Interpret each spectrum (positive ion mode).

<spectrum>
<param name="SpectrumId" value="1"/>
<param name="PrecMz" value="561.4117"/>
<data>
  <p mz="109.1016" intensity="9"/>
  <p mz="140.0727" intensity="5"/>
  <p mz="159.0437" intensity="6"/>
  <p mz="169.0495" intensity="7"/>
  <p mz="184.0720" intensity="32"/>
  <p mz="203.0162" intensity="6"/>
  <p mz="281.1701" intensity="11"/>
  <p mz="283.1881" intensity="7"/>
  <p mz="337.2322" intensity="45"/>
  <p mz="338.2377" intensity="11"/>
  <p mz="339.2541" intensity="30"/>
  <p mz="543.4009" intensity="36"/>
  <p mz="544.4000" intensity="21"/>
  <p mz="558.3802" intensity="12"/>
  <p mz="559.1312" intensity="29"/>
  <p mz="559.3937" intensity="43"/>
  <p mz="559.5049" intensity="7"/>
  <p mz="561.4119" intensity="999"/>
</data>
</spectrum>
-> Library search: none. Formula: undetermined. Neutral losses: H2O to 543.4009. Low-mass fragments fit 109.1016 C8H13+. Observed at 495 s.

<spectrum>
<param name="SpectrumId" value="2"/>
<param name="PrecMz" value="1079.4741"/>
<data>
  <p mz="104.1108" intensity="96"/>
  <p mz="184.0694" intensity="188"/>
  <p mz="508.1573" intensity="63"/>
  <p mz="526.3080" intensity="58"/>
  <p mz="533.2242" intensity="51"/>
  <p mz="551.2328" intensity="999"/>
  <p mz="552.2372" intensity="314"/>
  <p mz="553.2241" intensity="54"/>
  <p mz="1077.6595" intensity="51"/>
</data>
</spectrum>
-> Ion formula probably C59H71N2O17+. Much of the strong signal is not assigned to this ion. Observed at 423 s.

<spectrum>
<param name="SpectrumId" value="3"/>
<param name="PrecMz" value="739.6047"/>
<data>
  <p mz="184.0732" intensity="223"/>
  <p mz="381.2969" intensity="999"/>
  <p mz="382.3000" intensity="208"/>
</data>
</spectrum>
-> Probably MG 18:0, C21H42O4, as [2M+Na]+. This ion alone may not settle the call. Estimated probability 0.82. Observed at 502 s.
Annotated peaks: 381.2969: C21H42NaO4+; 184.0732: C9H12O4+•

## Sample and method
Source: Homo sapiens
MS platform: maXis
This injection: material: plasma
Title: S aureus infection biomarkers
Accession: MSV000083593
